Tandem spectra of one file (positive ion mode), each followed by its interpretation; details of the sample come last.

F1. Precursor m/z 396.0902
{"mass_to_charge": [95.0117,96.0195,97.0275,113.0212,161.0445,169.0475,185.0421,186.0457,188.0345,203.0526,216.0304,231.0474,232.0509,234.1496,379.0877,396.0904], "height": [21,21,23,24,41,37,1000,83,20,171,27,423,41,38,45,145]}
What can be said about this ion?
[M+Na]+ of C15H19NO10; probably DIMBOA + O-Hex, COc1ccc2c(c1)OC(OC1OC(CO)C(O)C(O)C1O)C(=O)N2O or a near isomer. Estimated probability 0.86. Retention 95 s.
Annotated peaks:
161.0445 C6H9O5+
185.0421 C6H10NaO5+
203.0526 C6H12NaO6+ (loss of C9H7NO4)
231.0474 C7H12NaO7+ (loss of C8H7NO3)
396.0904 precursor
Structure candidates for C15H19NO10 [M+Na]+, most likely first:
DIMBOA + O-Hex, COc1ccc2c(c1)OC(OC1OC(CO)C(O)C(O)C1O)C(=O)N2O, p=86%
other, p=14%

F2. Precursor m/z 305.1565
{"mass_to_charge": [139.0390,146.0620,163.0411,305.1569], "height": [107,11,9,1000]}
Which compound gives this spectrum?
Likely Hexaethylene glycol, OCCOCCOCCOCCOCCOCCO (C12H26O7, [M+Na]+). This ion alone may not settle the call. Estimated probability 0.78. Retention 95 s.
Annotated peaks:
139.0390 C7H7O3+ (loss of C5H19NaO4)
305.1569 precursor

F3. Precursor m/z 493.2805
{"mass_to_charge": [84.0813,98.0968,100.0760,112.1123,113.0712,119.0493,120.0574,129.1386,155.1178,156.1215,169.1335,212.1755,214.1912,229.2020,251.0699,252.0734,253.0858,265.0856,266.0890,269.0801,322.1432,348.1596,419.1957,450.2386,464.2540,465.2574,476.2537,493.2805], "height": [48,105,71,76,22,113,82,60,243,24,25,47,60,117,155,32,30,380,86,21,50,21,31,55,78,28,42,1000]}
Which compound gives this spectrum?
Tentatively O=C1C2c3cc(ccc3OC2c2ccc(O)cc2)C2CC(O)=NCCCN1CCCCNCCCN2 or a related isomer (C28H36N4O4, [M+H]+). Likely class: 2-arylbenzofuran flavonoids. Estimated probability 0.52. Retention 105 s.
Annotated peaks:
84.0813 C5H10N+
98.0968 C6H12N+
100.0760 C5H10NO+
112.1123 C7H14N+
113.0712 C5H9N2O+
119.0493 C8H7O+
120.0574 C8H8O+•
129.1386 C7H17N2+
155.1178 C8H15N2O+
169.1335 C9H17N2O+
212.1755 C11H22N3O+
214.1912 C11H24N3O+
229.2020 C11H25N4O+
253.0858 C16H13O3+
348.1596 C22H22NO3+ (loss of C6H15N3O)
419.1957 C25H27N2O4+ (loss of C3H10N2)
450.2386 C26H32N3O4+ (loss of C2H5N)
464.2540 C27H34N3O4+ (loss of CH3N)
476.2537 C28H34N3O4+ (loss of NH3)
493.2805 precursor
Structure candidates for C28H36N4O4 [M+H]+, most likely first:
O=C1C2c3cc(ccc3OC2c2ccc(O)cc2)C2CC(O)=NCCCN1CCCCNCCCN2, p=35%
O=C1CC2NCCCNCCCCN(CCCN1)C(=O)C=Cc1ccc(O)c(c1)Oc1ccc2cc1, p=12%
O=C1CC2NCCCNCCCCN(CCCN1)C(=O)C1c3c(cccc32)OC1c1ccc(O)cc1, p=11%
O=C1CC2NCCCCNCCCN(CCCN1)C(=O)C1c3cc2ccc3OC1c1ccc(O)cc1, p=6%
other, p=36%

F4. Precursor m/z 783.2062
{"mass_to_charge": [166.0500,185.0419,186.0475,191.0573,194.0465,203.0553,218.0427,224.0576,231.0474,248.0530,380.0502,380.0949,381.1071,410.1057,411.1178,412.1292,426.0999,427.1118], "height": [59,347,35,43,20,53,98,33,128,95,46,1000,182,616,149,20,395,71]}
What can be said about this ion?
Tentative composition C31H40N2NaO20+. This ion alone may not settle the call. Estimated probability 0.67. Retention 106 s.
Annotated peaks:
166.0500 C8H8NO3+
203.0553 C8H11O6+
218.0427 C9H9NNaO4+
248.0530 C10H11NNaO5+
381.1071 C18H18N2NaO6+

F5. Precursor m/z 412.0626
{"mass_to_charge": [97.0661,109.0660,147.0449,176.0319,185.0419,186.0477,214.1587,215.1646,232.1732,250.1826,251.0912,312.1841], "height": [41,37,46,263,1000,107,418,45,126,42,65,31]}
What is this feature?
Tentative composition C15H19KNO10+. This ion alone may not settle the call. Retention 110 s.

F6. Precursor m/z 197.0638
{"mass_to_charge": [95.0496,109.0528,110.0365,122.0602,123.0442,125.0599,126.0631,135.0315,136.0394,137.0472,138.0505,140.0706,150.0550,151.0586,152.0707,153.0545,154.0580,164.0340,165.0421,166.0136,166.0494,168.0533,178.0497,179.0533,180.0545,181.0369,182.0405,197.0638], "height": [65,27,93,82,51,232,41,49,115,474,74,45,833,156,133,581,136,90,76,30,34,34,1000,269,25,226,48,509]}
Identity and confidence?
[M+H]+ of C9H9NO4; best candidate, uncertain: 2-Hydroxy-7-methoxy-2H-1,4-benzoxazin-3(4H)-one, COc1ccc2c(c1)OC(O)C(=O)N2. What was isolated is the M+1 isotope of that ion. Estimated probability 0.51. Retention 112 s.

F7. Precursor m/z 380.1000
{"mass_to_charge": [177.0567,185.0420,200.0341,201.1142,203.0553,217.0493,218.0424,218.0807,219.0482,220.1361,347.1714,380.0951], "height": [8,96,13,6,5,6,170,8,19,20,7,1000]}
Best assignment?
Candidate ion formulas, none certain: C14H22NO9S+ (score 0.20, explains 84%). Retention 113 s.

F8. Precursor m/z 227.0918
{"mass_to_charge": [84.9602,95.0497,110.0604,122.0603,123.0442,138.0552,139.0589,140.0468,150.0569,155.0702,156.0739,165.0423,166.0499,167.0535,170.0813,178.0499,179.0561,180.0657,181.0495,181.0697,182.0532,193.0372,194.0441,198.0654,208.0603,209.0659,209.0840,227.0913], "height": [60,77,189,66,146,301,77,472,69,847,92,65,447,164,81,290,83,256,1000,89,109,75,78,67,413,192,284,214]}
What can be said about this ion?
C11H15O5+; most likely C11H14O5 as [M+H]+. No structure assigned. Retention 113 s.

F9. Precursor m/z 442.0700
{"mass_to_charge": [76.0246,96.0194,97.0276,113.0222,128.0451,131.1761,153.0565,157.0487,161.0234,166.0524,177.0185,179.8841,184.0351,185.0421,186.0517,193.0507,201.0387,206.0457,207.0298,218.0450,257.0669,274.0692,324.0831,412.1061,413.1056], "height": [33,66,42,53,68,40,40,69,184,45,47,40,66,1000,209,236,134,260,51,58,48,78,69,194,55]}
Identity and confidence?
Low-mass fragments fit 96.0194 C3H2N3O+. Candidate ion formulas, none certain: C20H16N3O7S+ (score 0.23, explains 90%). Retention 114 s.

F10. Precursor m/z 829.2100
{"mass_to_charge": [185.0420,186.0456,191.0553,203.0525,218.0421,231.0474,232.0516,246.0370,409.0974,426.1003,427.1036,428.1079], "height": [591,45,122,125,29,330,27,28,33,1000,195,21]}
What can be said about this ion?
Tentative composition C32H42N2NaO22+. Estimated probability 0.54. Retention 115 s.
Annotated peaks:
191.0553 C7H11O6+

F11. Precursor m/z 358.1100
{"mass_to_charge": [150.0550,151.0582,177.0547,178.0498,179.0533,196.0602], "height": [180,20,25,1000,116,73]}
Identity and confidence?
Candidate ion formulas, none certain: C19H20NO4S+ (score 0.35, explains 84%). Retention 117 s.

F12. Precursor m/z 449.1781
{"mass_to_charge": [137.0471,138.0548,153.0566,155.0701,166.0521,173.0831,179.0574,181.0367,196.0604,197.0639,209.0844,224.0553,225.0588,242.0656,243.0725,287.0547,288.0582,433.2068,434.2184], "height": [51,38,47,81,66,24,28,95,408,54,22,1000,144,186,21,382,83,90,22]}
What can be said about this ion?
Tentative composition C18H29N2O11+. Estimated probability 0.68. Retention 118 s.
Annotated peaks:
155.0701 C8H11O3+
196.0604 C9H10NO4+
224.0553 C10H10NO5+
242.0656 C10H12NO6+
287.0547 C15H11O6+ (loss of C3H18N2O5)

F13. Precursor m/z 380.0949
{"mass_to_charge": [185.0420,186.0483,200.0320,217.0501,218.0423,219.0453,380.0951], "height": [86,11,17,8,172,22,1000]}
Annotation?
[M+Na]+ of C15H19NO9; probably HMBOA + O-Hex, COc1ccc2c(c1)OC(OC1OC(CO)C(O)C(O)C1O)C(=O)N2 or a near isomer. Estimated probability 0.70. Retention 119 s.
Annotated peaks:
185.0420 C6H10NaO5+ (loss of C9H9NO4)
200.0320 C9H7NNaO3+ (loss of C6H12O6)
217.0501 C12H9O4+ (loss of C3H10NNaO5)
218.0423 C9H9NNaO4+ (loss of C6H10O5)
380.0951 precursor
Structure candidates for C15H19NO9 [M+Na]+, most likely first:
HMBOA + O-Hex, COc1ccc2c(c1)OC(OC1OC(CO)C(O)C(O)C1O)C(=O)N2, p=70%
cyclo-dopa 5-O-glucoside, O=C(O)C1Cc2cc(OC3OC(CO)C(O)C(O)C3O)c(O)cc2N1, p=8%
O=C1Nc2ccc(CO)cc2OC1OC1OC(CO)C(O)C(O)C1O, p=3%
other, p=19%

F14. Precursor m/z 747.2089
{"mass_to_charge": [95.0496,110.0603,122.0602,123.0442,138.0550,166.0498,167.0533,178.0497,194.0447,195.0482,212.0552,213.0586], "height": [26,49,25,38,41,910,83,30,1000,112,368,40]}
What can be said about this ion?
Tentative composition C30H39N2O20+. Estimated probability 0.88. Retention 121 s.
Annotated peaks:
110.0603 C6H8NO+
138.0550 C7H8NO2+
166.0498 C8H8NO3+
194.0447 C9H8NO4+
212.0552 C9H10NO5+
Structure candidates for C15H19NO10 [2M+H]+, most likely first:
DIMBOA + O-Hex, COc1ccc2c(c1)OC(OC1OC(CO)C(O)C(O)C1O)C(=O)N2O, p=30%
other, p=70%

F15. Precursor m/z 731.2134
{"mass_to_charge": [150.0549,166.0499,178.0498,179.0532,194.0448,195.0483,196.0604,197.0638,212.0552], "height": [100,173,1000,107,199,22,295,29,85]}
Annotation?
No confident match or formula. Retention 122 s.

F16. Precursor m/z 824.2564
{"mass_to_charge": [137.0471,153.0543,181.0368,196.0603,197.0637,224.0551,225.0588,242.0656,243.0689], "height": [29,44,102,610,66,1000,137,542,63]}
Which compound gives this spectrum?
C32H46N3O22+; most likely C16H21NO11 as [2M+NH4]+. No structure assigned. This ion alone may not settle the call. Estimated probability 0.80. Retention 123 s.
Annotated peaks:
153.0543 C8H9O3+
181.0368 C8H7NO4+•
196.0603 C9H10NO4+
224.0551 C10H10NO5+
242.0656 C10H12NO6+

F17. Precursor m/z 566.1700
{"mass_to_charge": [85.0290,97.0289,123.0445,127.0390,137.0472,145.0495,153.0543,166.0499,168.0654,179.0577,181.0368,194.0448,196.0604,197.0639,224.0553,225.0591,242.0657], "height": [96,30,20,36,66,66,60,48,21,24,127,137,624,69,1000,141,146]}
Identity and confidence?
Tentative composition C22H32NO16+. Estimated probability 0.82. Retention 125 s.
Annotated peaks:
85.0290 C4H5O2+
145.0495 C6H9O4+
153.0543 C8H9O3+
166.0499 C8H8NO3+
181.0368 C8H7NO4+•
194.0448 C9H8NO4+
196.0604 C9H10NO4+
224.0553 C10H10NO5+
242.0657 C10H12NO6+

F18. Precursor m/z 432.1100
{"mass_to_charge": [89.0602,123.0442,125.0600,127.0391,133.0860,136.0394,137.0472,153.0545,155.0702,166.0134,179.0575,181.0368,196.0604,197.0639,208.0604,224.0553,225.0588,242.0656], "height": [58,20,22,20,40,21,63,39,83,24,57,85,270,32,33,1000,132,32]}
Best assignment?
Low-mass fragments fit 89.0602 C4H9O2+. Candidate ion formulas, none certain: C21H22NO7S+ (score 0.26, explains 100%). Retention 126 s.

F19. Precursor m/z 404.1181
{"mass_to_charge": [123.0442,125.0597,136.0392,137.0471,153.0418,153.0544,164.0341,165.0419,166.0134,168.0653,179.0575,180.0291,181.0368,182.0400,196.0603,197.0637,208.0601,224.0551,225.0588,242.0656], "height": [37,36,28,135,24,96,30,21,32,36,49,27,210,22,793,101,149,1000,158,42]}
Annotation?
Tentatively COc1ccc2c(c1OC)OC(OC1OC(CO)C(O)C(O)C1O)C(=O)N2O or a related isomer (C16H21NO11, [M+H]+). Estimated probability 0.58. Retention 127 s.
Annotated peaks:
137.0471 C7H7NO2+•
153.0544 C8H9O3+
181.0368 C8H7NO4+•
196.0603 C9H10NO4+
208.0601 C10H10NO4+ (loss of C6H12O7)
224.0551 C10H10NO5+ (loss of C6H12O6)
242.0656 C10H12NO6+ (loss of C6H10O5)
Structure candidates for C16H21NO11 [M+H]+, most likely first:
COc1ccc2c(c1OC)OC(OC1OC(CO)C(O)C(O)C1O)C(=O)N2O, p=58%
COc1cc2c(cc1OC)N(O)C(=O)C(OC1OC(CO)C(O)C(O)C1O)O2 (in silico), p=3%
other, p=39%

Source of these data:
Source: Zea mays
Instrument: Q-Exactive
Sample: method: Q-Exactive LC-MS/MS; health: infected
Data set: 3D-Maize I
Repository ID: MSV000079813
